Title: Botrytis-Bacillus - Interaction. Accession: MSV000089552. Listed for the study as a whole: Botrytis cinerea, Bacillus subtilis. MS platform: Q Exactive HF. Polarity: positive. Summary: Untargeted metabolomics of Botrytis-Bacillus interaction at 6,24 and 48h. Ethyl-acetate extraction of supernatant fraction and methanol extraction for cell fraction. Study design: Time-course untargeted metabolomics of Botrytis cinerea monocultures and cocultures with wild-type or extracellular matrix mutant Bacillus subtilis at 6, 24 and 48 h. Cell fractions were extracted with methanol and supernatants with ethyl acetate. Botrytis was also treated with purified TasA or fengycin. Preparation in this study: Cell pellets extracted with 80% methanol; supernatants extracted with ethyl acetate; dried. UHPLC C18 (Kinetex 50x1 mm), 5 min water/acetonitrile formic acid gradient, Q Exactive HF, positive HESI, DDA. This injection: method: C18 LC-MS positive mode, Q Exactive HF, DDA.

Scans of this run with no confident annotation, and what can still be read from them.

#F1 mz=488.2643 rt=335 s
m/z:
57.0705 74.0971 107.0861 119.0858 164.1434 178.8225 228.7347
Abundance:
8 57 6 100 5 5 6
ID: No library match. Formula: undetermined. By mass alone: 164.1434 C11H18N+, 119.0858 C9H11+, 107.0861 C8H11+, 57.0705 C4H9+.

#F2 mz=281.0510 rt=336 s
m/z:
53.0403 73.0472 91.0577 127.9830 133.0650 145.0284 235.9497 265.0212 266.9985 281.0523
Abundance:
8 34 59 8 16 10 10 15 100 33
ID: Reads as siloxane background ion. (p = 0.95)

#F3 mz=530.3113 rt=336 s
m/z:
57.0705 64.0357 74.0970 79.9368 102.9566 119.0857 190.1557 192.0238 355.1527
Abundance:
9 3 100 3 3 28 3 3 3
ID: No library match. Tentative formulas, best first: C30H44NO7+ (53% of fragment height). Assuming C30H44NO7+: main product ions: 119.0857 C9H11+, 74.0970 C4H12N+, 57.0705 C4H9+.
